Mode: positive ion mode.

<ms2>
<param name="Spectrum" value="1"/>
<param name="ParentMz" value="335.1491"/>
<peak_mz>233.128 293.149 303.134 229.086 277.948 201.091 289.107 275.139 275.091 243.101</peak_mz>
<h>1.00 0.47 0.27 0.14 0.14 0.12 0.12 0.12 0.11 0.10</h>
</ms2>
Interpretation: Probably not a sample metabolite as such: calcium adduct ion, CaC12H27N2O6+. Retention time: 4.2 min.

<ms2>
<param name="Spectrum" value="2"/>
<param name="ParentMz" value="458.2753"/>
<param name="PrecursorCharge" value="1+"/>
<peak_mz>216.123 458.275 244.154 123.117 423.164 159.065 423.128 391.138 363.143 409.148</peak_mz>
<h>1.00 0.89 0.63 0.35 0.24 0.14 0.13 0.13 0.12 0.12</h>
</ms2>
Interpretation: [M+H]+ of C23H39NO8; best candidate, uncertain: CCCOC(=O)CCC(=O)OC1CC(C)(C)N(CCOC(=O)CCC(=O)OC)C(C)(C)C1. A better scan would help confirm this. Retention time: 5.4 min.
Chance of each structure for C23H39NO8 [M+H]+: CCCOC(=O)CCC(=O)OC1CC(C)(C)N(CCOC(=O)CCC(=O)OC)C(C)(C)C1 0.58 | something else 0.42

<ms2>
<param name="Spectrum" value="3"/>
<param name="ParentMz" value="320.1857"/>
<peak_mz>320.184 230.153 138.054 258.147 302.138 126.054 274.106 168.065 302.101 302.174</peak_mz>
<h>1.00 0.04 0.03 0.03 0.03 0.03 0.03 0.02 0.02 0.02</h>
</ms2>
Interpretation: Losses from the precursor: H2O to 302.174. Likely formula C18H25NO4 ([M+H]+, ion C18H26NO4+). Retention time: 2.7 min.

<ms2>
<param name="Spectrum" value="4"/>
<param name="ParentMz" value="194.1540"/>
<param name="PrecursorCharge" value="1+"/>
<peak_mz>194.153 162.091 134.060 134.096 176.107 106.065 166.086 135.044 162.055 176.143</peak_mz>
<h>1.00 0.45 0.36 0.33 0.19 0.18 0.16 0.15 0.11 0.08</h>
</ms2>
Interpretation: Losses from the precursor: H2O to 176.143. Likely formula C12H19NO ([M+H]+, ion C12H20NO+). Retention time: 2.3 min.

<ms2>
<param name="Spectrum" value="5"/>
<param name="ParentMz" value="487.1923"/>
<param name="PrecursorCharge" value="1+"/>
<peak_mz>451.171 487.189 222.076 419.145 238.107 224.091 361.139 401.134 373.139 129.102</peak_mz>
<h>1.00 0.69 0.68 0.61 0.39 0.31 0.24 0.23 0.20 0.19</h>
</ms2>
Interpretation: Losses from the precursor: 2 H2O to 451.171. Small ions: 129.102 C6H13N2O+. Candidate ion formulas, none certain: C21H31N2O11+, score 0.69. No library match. Retention time: 2.1 min.

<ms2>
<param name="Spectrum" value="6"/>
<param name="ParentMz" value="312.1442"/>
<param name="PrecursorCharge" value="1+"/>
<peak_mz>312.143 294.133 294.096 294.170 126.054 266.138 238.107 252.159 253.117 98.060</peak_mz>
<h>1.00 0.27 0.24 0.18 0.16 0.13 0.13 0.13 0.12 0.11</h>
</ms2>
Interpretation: Losses from the precursor: H2O to 294.133, CH2O2 to 266.138. [M+H]+ of C15H21NO6, probably Domoic acid, CC(=CC=CC(C)C(=O)O)C1CNC(C(=O)O)C1CC(=O)O. Retention time: 2.3 min.
Chance of each structure for C15H21NO6 [M+H]+: Domoic acid, CC(=CC=CC(C)C(=O)O)C1CNC(C(=O)O)C1CC(=O)O 0.84 | something else 0.16

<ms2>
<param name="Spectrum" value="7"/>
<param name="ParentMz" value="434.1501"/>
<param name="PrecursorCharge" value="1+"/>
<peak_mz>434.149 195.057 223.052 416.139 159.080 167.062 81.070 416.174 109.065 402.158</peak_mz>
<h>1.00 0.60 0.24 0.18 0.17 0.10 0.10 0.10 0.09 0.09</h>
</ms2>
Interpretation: Losses from the precursor: H2O to 416.139. Small ions: 109.065 C7H9O+, 81.070 C6H9+. Formula: undetermined. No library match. Retention time: 6.6 min.

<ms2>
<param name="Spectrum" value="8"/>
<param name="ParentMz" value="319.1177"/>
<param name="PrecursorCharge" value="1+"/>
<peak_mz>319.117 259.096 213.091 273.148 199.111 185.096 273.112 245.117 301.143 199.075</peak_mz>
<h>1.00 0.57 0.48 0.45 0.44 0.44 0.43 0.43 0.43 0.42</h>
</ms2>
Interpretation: Losses from the precursor: CH2O2 to 273.112, C2H4O2 to 259.096, C2H2O3 to 245.117. Likely formula C17H18O6 ([M+H]+, ion C17H19O6+). Retention time: 5.3 min.

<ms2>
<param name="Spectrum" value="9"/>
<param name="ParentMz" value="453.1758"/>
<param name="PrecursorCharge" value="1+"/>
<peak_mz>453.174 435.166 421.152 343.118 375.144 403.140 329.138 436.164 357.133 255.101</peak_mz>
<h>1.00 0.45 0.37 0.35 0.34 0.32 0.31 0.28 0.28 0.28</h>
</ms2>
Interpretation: Ion formula probably C22H29O10+. Retention time: 5.6 min.

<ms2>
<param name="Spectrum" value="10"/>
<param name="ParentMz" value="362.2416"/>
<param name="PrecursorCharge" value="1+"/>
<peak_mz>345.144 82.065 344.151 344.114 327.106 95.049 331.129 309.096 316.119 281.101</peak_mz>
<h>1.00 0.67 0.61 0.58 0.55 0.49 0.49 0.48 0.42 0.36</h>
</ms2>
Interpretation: Small ions: 95.049 C6H7O+, 82.065 C5H8N+. Formula: undetermined. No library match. Retention time: 3.4 min.

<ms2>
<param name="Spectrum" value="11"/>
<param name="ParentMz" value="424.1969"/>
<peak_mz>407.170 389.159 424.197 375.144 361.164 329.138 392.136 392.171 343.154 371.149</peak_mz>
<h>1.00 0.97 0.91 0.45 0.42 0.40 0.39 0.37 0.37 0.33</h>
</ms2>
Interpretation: Losses from the precursor: NH3 to 407.170, CH4O to 392.171, H2O + NH3 to 389.159. Ion formula probably C21H30NO8+. This ion alone may not settle the call. Retention time: 6.3 min.

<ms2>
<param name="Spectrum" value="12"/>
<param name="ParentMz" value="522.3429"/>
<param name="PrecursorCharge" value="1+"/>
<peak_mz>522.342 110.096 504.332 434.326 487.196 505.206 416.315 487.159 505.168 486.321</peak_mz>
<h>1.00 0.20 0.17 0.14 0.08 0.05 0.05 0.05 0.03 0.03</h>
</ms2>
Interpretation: Losses from the precursor: H2O to 504.332, 2 H2O to 486.321. Small ions: 110.096 C7H12N+. Candidate ion formulas, none certain: C29H48NO7+, score 0.85. If right, neutral C29H47NO7, [M+H]+. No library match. Retention time: 6.0 min.

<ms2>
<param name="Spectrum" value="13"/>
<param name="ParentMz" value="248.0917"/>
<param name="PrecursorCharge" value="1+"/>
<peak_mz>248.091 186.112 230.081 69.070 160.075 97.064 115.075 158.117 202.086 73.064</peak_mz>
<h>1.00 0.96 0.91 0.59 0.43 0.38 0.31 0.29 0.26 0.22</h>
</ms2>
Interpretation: Losses from the precursor: H2O to 230.081, CH2O2 to 202.086. Ion formula C13H14NO4+; adduct and structure open. Retention time: 2.5 min.

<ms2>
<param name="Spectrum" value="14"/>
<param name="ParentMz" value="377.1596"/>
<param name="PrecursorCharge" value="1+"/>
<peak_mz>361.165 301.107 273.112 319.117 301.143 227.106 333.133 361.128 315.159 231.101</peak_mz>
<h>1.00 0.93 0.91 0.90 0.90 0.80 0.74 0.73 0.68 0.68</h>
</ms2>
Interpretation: Losses from the precursor: C6H10O4 to 231.101. Ion formula C20H25O7+; adduct and structure open. Retention time: 5.8 min.

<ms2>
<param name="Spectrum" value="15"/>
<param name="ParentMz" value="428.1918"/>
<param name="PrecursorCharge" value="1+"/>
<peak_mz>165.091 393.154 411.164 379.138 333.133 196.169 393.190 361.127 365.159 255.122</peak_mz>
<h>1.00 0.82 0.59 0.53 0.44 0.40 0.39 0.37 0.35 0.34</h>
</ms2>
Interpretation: Losses from the precursor: NH3 to 411.164, H2O + NH3 to 393.154. Ion formula C20H30NO9+; adduct and structure open. A better scan would help confirm this. Retention time: 6.3 min.

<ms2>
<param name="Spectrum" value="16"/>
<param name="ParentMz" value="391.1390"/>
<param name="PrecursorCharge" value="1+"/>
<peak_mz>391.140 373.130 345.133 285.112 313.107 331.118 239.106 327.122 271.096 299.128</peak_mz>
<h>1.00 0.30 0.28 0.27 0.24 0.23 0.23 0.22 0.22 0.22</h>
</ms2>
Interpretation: Losses from the precursor: CH2O2 to 345.133, C2H4O2 to 331.118, CH2O2 + H2O to 327.122. Likely formula C20H22O8 ([M+H]+, ion C20H23O8+). Retention time: 4.9 min.
Chance of each structure for C20H22O8 [M+H]+: COC(=O)C(C)c1oc(=O)cc2c1CC1OC(=O)C3(C)C(O)C4OC4C2(C)C13 0.22 | something else 0.78

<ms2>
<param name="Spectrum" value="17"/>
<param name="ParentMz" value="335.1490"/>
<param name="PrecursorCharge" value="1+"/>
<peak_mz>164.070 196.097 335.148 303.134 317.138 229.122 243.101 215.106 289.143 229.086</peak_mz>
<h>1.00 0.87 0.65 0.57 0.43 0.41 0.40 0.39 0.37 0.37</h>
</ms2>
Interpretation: Losses from the precursor: H2O to 317.138, CH2O2 to 289.143. Likely formula C18H22O6 ([M+H]+, ion C18H23O6+). Retention time: 5.1 min.

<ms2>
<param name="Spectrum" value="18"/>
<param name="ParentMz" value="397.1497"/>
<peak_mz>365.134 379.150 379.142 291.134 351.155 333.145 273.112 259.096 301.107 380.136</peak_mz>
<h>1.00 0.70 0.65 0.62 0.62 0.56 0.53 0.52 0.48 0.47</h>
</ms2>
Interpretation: Likely formula C19H24O9 ([M+H]+, ion C19H25O9+). Retention time: 4.1 min.

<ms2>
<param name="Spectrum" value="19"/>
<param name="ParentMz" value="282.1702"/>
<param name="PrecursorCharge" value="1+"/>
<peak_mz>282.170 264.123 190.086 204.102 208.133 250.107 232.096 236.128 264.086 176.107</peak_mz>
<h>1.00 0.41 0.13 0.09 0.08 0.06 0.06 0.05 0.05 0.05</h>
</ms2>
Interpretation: Losses from the precursor: C2H6O to 236.128. Likely formula C15H23NO4 ([M+H]+, ion C15H24NO4+). Retention time: 2.8 min.

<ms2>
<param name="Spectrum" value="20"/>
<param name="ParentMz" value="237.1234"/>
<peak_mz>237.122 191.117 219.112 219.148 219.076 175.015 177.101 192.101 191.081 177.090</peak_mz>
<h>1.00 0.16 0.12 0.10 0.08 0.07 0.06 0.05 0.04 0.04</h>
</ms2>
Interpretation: Losses from the precursor: H2O to 219.112, CH3NO to 192.101, CH2O2 to 191.117, C2H4O2 to 177.101. Likely formula C12H16N2O3 ([M+H]+, ion C12H17N2O3+). Retention time: 2.3 min.

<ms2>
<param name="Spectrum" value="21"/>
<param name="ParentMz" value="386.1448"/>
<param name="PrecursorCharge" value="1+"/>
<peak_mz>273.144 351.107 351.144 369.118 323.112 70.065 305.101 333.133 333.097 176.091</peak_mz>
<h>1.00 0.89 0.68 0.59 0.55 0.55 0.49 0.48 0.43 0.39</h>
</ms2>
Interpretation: Losses from the precursor: NH3 to 369.118, H2O + NH3 to 351.107. Ion formula C17H24NO9+; adduct and structure open. Retention time: 3.6 min.

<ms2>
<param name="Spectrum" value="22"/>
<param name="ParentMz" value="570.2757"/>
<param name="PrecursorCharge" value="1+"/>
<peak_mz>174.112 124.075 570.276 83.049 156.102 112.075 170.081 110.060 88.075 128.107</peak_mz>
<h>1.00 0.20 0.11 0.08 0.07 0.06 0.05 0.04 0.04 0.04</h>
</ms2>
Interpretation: Small ions: 174.112 C8H16NO3+, 156.102 C8H14NO2+, 124.075 C7H10NO+, 112.075 C6H10NO+, 83.049 C5H7O+. Candidate ion formulas, none certain: C24H44NO14+, score 0.83. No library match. Retention time: 3.0 min.

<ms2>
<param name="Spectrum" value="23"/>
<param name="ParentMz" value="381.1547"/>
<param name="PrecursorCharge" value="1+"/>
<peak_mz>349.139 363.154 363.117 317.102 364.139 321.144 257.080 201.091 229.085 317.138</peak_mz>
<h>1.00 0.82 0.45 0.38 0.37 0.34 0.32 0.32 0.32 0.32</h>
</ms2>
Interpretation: Losses from the precursor: CH2O2 + H2O to 317.138, C6H12O6 to 201.091. Ion formula probably C19H25O8+. The call may need more than this one scan. Retention time: 3.7 min.

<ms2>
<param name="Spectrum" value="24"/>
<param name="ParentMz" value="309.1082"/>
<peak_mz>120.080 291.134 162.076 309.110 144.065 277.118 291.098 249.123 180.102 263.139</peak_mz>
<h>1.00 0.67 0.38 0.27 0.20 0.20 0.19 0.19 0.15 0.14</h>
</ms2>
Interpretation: Losses from the precursor: H2O to 291.098. Ion formula probably C14H17N2O6+. The call may need more than this one scan. Retention time: 3.0 min.

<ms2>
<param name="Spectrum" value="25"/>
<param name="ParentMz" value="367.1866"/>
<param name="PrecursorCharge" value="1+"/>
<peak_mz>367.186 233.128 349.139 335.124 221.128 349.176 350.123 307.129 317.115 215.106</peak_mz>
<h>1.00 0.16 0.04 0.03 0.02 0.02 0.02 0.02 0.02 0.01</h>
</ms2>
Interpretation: Losses from the precursor: H2O to 349.176, C6H10O4 to 221.128. Ion formula probably C18H27N2O6+. This ion alone may not settle the call. Retention time: 3.3 min.

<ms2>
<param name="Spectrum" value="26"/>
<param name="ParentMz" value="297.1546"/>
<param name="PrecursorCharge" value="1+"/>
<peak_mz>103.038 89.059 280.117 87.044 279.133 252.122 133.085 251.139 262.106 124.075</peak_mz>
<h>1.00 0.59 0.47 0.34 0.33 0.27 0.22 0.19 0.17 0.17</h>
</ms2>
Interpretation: Ion formula probably C12H25O8+. Retention time: 2.8 min.

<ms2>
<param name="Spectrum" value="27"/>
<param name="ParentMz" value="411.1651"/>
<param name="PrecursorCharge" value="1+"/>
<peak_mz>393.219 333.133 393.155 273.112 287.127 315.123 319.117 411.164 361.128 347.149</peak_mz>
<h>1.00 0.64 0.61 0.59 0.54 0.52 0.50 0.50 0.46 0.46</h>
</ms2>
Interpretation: Losses from the precursor: CH2O2 + H2O to 347.149. Likely formula C20H26O9 ([M+H]+, ion C20H27O9+). Retention time: 5.2 min.

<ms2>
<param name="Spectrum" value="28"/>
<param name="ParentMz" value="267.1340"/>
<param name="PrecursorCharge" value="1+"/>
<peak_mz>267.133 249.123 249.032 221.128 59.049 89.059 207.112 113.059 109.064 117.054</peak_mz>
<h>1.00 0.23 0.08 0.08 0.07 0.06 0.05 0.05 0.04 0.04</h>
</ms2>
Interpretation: Losses from the precursor: H2O to 249.123, CH2O2 to 221.128, C2H4O2 to 207.112. Ion formula probably C13H19N2O4+. Retention time: 2.0 min.
Chance of each structure for C13H18N2O4 [M+H]+: COc1cc(OC)nc(C2CCCCC2C(=O)O)n1 0.04 | jenamidine B, CC(=CC(C)O)C1=CC(=O)N2CCCC(=O)C2(O)N1 0.04 | OCC1ON=C2C1CCC21CCC2C1=NOC2CO 0.04 | something else 0.88

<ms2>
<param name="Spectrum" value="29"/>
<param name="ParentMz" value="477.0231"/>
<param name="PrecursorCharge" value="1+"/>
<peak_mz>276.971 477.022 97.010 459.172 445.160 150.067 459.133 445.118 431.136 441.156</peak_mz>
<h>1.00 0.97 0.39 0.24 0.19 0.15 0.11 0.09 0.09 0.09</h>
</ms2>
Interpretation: Formula: undetermined. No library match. Retention time: 4.3 min.

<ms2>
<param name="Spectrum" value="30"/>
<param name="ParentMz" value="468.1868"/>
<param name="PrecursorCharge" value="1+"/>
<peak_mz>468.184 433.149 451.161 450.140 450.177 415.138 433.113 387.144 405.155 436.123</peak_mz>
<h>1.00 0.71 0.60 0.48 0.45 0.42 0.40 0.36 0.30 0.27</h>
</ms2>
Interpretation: Losses from the precursor: H2O + NH3 to 433.149. Ion formula C22H30NO10+; adduct and structure open. Retention time: 4.2 min.

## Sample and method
Instrument: Orbitrap Fusion Lumos
Preparation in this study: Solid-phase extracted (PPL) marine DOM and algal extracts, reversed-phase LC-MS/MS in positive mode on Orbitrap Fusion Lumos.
Method: positive mode, MS2, Orbitrap Fusion Lumos
Material: marine dissolved organic matter
Data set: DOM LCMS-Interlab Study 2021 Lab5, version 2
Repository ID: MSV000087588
